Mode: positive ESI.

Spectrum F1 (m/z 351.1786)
Major (> 10 %): 70.065 [C4H8N+]; 72.081 [C4H10N+]; 86.096 [C5H12N+]; 120.081 [C8H10N+]; 136.076 [C8H10NO+]; 148.061 [C5H10NO4+]; 177.102 [C10H13N2O+]; 191.118 [C11H15N2O+]; 267.134 [C13H19N2O4+ (CH8O4 lost)]; 297.144 [C14H21N2O5+ (3 H2O lost)]
Minor (≤ 10 %): 60.045 [C2H6NO+]; 74.061; 84.044 [C4H6NO+]; 84.081 [C5H10N+]; 102.056 [C4H8NO2+]; 110.072; 116.072; 121.085; 129.104; 130.052; 130.088; 132.102; 179.037; 205.084; 205.100; 219.116; 249.160; 268.140
Annotation: Ion formula probably C14H27N2O8+. This scan alone may not settle the call. RT = 0.9 min

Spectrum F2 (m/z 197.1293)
Major (> 10 %): 69.071 [C5H9+]; 70.065 [C4H8N+]; 72.081 [C4H10N+]; 74.097 [C4H12N+]; 84.081 [C5H10N+]; 85.029 [C4H5O2+]; 86.096 [C5H12N+]; 93.071 [C7H9+]; 98.061 [C5H8NO+ (C5H9NO lost)]; 100.076 [C5H10NO+ (C5H7NO lost)]; 107.050; 110.071; 120.081 [C8H10N+ (C2H7NO2 lost)]; 126.023; 129.102 [C6H13N2O+ (C4H4O lost)]; 130.088; 137.061; 147.115; 151.040; 151.077; 152.072; 152.084 [C9H12O2+•]; 153.104; 156.078; 169.136; 174.988; 197.129 [C10H17N2O2+ (precursor)]
Minor (≤ 10 %): 67.055 [C5H7+]
Annotation: Likely formula C10H16N2O2 ([M+H]+, ion C10H17N2O2+). RT = 0.9 min

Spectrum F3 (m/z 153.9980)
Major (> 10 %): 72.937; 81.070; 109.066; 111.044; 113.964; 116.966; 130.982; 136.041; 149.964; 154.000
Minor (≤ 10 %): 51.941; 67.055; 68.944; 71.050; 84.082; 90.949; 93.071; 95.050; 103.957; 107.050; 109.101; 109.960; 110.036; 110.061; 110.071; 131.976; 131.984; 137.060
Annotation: Reads as inorganic or metal-containing ion. RT = 0.9 min

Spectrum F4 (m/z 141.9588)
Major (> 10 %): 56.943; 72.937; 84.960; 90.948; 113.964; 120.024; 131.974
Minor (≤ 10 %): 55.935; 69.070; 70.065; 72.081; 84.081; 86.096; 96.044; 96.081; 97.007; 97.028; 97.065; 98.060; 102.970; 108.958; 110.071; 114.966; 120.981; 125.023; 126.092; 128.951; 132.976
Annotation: Probably not a sample metabolite as such: iron adduct ion, FeC3H4NO2+. RT = 0.8 min

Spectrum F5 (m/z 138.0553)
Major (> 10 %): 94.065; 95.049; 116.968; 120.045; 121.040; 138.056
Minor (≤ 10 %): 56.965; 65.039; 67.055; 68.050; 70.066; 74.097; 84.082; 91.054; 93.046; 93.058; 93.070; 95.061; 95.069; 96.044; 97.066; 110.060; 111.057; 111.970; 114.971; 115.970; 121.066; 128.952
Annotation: Composition C7H8NO2+; not identified further. RT = 0.9 min

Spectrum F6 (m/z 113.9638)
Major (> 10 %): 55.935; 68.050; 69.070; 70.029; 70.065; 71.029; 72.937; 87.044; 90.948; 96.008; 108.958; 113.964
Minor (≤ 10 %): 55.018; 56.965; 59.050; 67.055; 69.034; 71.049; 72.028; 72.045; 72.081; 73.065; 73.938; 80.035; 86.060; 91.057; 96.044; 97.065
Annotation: Probably not a sample metabolite as such: iron adduct ion, FeC2H4NO+. RT = 0.9 min

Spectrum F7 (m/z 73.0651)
Major (> 10 %): 55.055 [C4H7+ (H2O lost)]; 56.050; 59.522; 68.527; 71.029; 73.065 [C4H9O+ (precursor)]
Minor (≤ 10 %): 56.058; 57.034 [C3H5O+ (CH4 lost)]; 57.058; 58.042; 58.066; 58.998; 60.022; 60.520; 69.525; 71.530
Annotation: Likely formula C4H8O ([M+H]+, ion C4H9O+). Likely class: Organooxygen compounds. RT = 0.8 min.
Ranked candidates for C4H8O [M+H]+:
2-methylpropanal, CC(C)C=O 39%
Butanone, CCC(C)=O 11%
none of these 50%

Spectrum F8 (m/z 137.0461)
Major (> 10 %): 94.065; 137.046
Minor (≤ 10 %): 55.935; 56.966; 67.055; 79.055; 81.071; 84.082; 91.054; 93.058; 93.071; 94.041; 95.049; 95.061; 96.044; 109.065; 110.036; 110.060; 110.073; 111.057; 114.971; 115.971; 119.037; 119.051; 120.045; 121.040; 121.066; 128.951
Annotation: Ion formula probably C5H5N4O+. This scan alone may not settle the call. RT = 0.9 min

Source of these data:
Species: Mus musculus
MS platform: Q-Exactive
Preparation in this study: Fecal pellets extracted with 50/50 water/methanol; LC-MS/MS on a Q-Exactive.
Sample: setting: On counter; time: collection 16; material: feces; genotype: LDLR knockout; treatment: room air control; extract: 50/50 water/methanol; dose: 8 weeks; cage: 4; medium: high-fat diet; latitude and longitude as deposited: 32.84 N, 117.26 W
Dataset: Mouse Fecal Metabolites
Keywords: Mouse, Fecal, Feces
